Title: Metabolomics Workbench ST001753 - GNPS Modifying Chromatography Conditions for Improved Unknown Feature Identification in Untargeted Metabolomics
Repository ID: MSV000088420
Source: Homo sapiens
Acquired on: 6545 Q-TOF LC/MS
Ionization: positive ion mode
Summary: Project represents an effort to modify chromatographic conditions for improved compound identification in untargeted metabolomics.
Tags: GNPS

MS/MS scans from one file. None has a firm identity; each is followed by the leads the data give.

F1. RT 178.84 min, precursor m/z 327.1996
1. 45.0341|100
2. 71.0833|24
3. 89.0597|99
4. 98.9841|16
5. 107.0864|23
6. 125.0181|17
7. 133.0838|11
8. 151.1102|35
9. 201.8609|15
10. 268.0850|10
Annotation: [M+H]+ of C14H30O8; best candidate, uncertain: heptaethylene glycol, OCCOCCOCCOCCOCCOCCOCCO. The call may need more than this one scan.
Ranked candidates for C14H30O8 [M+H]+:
heptaethylene glycol, OCCOCCOCCOCCOCCOCCOCCO (55%)
something else (45%)
Peak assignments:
m/z 107.0864 C8H11+
m/z 89.0597 C4H9O2+
m/z 45.0341 C2H5O+

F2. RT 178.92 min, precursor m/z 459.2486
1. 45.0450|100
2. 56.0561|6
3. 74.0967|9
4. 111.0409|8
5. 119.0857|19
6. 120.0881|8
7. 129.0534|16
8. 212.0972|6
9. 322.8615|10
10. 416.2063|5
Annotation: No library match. Tentative formulas, best first: C25H35N2O6+ (score 0.27, explains 71%). By mass alone: 119.0857 C9H11+, 74.0967 C4H12N+.

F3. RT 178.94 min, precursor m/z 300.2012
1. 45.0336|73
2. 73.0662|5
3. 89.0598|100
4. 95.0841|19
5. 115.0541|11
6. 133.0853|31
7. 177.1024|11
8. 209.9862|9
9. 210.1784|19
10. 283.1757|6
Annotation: [M+NH4]+ of C12H26O7, probably Hexaethylene glycol, OCCOCCOCCOCCOCCOCCO.
Ranked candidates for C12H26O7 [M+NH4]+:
Hexaethylene glycol, OCCOCCOCCOCCOCCOCCO (88%)
something else (12%)
Peak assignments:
m/z 283.1757 C12H27O7+ (loss of NH3)
m/z 133.0853 C6H13O3+ (loss of C6H17NO4)
m/z 115.0541 C9H7+ (loss of C3H23NO7)
m/z 89.0598 C4H9O2+
m/z 45.0336 C2H5O+

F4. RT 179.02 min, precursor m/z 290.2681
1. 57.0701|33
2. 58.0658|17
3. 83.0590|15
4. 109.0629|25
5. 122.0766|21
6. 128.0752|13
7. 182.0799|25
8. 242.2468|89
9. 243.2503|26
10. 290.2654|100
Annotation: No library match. Tentative formulas, best first: C16H36NO3+ (score 0.56, explains 37%). If C16H36NO3+: main product ions: 242.2468 C15H32NO+, 58.0658 C3H8N+, 57.0701 C4H9+.

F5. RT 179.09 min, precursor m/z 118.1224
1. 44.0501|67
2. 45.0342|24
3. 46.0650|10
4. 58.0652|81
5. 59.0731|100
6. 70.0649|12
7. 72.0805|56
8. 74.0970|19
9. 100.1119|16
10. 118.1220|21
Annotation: [M+H]+ of C6H15NO, probably N,N-Diethylethanolamine, CCN(CC)CCO. Class: Organonitrogen compounds.
Ranked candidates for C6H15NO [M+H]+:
N,N-Diethylethanolamine, CCN(CC)CCO (80%)
something else (20%)
Peak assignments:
m/z 118.1220 C6H16NO+ (precursor)
m/z 100.1119 C6H14N+ (loss of H2O)
m/z 74.0970 C4H12N+ (loss of C2H4O)
m/z 72.0805 C4H10N+ (loss of C2H6O)
m/z 70.0649 C4H8N+ (loss of C2H8O)
m/z 58.0652 C3H8N+ (loss of C3H8O)
m/z 46.0650 C2H8N+ (loss of C4H8O)
m/z 45.0342 C2H5O+ (loss of C4H11N)
m/z 44.0501 C2H6N+ (loss of C4H10O)

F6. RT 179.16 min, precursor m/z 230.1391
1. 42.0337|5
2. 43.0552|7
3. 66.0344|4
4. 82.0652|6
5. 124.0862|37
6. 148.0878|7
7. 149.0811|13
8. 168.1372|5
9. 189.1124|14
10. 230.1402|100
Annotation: Tentative composition C12H16N5+.
Peak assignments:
m/z 230.1402 C12H16N5+ (precursor)
m/z 189.1124 C10H13N4+ (loss of C2H3N)
m/z 149.0811 C7H9N4+ (loss of C5H7N)
m/z 148.0878 C8H10N3+ (loss of C4H6N2)
m/z 124.0862 C6H10N3+ (loss of C6H6N2)
m/z 82.0652 C5H8N+ (loss of C7H8N4)
m/z 66.0344 C4H4N+ (loss of C8H12N4)
m/z 43.0552 C3H7+ (loss of C9H9N5)
m/z 42.0337 C2H4N+ (loss of C10H12N4)

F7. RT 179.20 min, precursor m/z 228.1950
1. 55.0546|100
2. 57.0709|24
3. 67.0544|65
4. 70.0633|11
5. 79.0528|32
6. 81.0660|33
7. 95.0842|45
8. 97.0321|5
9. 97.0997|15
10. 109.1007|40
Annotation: Tentative composition C13H26NO2+. The call may need more than this one scan.
Peak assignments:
m/z 109.1007 C8H13+ (loss of C5H13NO2)
m/z 67.0544 C5H7+ (loss of C8H19NO2)
m/z 55.0546 C4H7+ (loss of C9H19NO2)

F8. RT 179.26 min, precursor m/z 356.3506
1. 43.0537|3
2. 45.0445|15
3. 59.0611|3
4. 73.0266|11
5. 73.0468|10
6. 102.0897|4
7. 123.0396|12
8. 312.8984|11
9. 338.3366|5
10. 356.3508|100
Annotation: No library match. Formula: undetermined. By mass alone: 59.0611 C2H7N2+, 43.0537 C3H7+.

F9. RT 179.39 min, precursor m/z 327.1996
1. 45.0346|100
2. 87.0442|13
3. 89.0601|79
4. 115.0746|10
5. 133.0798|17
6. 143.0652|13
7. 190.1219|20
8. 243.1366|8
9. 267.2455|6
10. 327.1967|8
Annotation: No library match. Formula: undetermined. By mass alone: 89.0601 C4H9O2+, 87.0442 C4H7O2+.

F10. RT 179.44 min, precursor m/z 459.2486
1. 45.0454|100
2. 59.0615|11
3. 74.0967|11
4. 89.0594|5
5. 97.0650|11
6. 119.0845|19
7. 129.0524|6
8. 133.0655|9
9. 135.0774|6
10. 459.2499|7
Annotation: Tentative composition C26H31N6O2+. The call may need more than this one scan.
Peak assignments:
m/z 459.2499 C26H31N6O2+ (precursor)
m/z 133.0655 C9H9O+
m/z 119.0845 C9H11+
m/z 97.0650 C6H9O+
m/z 74.0967 C4H12N+

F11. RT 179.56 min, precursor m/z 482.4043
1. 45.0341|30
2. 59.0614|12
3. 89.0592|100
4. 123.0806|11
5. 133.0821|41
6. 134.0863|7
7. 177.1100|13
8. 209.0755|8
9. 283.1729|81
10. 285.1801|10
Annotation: Tentative composition C25H56NO7+. The call may need more than this one scan.
Ranked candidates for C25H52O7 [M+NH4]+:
CCCCCCCCCCCCCOCCOCCOCCOCCOCCOCCO (14%)
CCCCCCCCCCCC(C)OCCOCCOCCOCCOCCOCCO (in silico) (3%)
something else (83%)
Peak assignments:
m/z 283.1729 C12H27O7+ (loss of C13H29N)
m/z 123.0806 C8H11O+
m/z 45.0341 C2H5O+

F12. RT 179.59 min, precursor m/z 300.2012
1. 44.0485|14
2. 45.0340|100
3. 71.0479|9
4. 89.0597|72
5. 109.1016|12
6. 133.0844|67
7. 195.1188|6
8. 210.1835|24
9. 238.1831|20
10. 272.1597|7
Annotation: [M+NH4]+ of C12H26O7, probably Hexaethylene glycol, OCCOCCOCCOCCOCCOCCO.
Ranked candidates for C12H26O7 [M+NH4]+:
Hexaethylene glycol, OCCOCCOCCOCCOCCOCCO (87%)
something else (13%)
Peak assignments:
m/z 109.1016 C8H13+ (loss of C4H17NO7)
m/z 89.0597 C4H9O2+
m/z 45.0340 C2H5O+

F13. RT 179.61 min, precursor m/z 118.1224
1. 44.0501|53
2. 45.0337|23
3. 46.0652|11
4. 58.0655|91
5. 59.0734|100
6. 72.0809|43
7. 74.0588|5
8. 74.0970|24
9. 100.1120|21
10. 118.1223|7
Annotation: [M+H]+ of C6H15NO, probably N,N-Diethylethanolamine, CCN(CC)CCO. Class: Organonitrogen compounds.
Ranked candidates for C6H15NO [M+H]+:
N,N-Diethylethanolamine, CCN(CC)CCO (80%)
something else (20%)
Peak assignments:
m/z 118.1223 C6H16NO+ (precursor)
m/z 100.1120 C6H14N+ (loss of H2O)
m/z 74.0970 C4H12N+ (loss of C2H4O)
m/z 72.0809 C4H10N+ (loss of C2H6O)
m/z 58.0655 C3H8N+ (loss of C3H8O)
m/z 46.0652 C2H8N+ (loss of C4H8O)
m/z 45.0337 C2H5O+ (loss of C4H11N)
m/z 44.0501 C2H6N+ (loss of C4H10O)

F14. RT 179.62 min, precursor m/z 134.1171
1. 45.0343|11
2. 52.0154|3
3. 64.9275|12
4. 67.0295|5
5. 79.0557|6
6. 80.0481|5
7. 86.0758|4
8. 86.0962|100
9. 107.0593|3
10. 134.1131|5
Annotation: Tentative composition C6H16NO2+. The call may need more than this one scan.
Peak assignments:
m/z 86.0962 C5H12N+ (loss of CH4O2)
m/z 45.0343 C2H5O+ (loss of C4H11NO)

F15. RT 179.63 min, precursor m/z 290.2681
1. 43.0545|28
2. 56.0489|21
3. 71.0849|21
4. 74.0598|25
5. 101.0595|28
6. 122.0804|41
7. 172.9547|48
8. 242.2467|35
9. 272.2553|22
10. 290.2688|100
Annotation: Tentative composition C16H36NO3+.
Ranked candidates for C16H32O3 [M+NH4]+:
16-hydroxypalmitic acid, O=C(O)CCCCCCCCCCCCCCCO (26%)
hydroxyhexadecanoate, CCCCCCCCCCCCCCC(O)C(=O)O (9%)
something else (65%)
Peak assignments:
m/z 290.2688 C16H36NO3+ (precursor)
m/z 242.2467 C15H32NO+ (loss of CH4O2)
m/z 122.0804 C4H12NO3+ (loss of C12H24)
m/z 101.0595 C5H9O2+ (loss of C11H27NO)
m/z 74.0598 C3H8NO+
m/z 71.0849 C5H11+
m/z 56.0489 C3H6N+
m/z 43.0545 C3H7+

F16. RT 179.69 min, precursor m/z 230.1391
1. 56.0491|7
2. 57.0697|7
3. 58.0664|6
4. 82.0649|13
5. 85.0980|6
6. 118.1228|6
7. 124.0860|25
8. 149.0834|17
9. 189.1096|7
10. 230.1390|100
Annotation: Tentative composition C12H16N5+. The call may need more than this one scan.
Peak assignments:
m/z 230.1390 C12H16N5+ (precursor)
m/z 124.0860 C6H10N3+ (loss of C6H6N2)
m/z 82.0649 C5H8N+ (loss of C7H8N4)
m/z 57.0697 C4H9+ (loss of C8H7N5)
m/z 56.0491 C3H6N+ (loss of C9H10N4)

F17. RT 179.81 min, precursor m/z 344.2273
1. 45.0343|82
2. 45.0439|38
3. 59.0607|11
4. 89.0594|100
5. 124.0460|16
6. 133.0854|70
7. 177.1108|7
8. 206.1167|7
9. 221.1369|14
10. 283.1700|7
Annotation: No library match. Tentative formulas, best first: C15H30N5O4+ (score 0.28, explains 68%). By mass alone: 89.0594 C4H9O2+, 59.0607 C2H7N2+, 45.0343 C2H5O+.

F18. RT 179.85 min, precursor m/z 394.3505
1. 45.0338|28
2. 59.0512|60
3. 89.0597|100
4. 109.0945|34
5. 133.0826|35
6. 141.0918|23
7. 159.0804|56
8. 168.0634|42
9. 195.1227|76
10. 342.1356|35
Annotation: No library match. Formula: undetermined. By mass alone: 141.0918 C8H13O2+, 89.0597 C4H9O2+, 45.0338 C2H5O+.

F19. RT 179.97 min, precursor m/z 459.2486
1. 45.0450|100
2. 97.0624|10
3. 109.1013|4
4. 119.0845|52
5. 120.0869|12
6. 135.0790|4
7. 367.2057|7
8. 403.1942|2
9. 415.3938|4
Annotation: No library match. Formula: undetermined.

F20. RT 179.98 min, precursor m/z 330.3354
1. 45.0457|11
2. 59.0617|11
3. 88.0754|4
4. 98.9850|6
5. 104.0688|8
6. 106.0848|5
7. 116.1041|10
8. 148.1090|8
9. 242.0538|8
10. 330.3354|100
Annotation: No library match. Formula: undetermined. By mass alone: 88.0754 C4H10NO+.
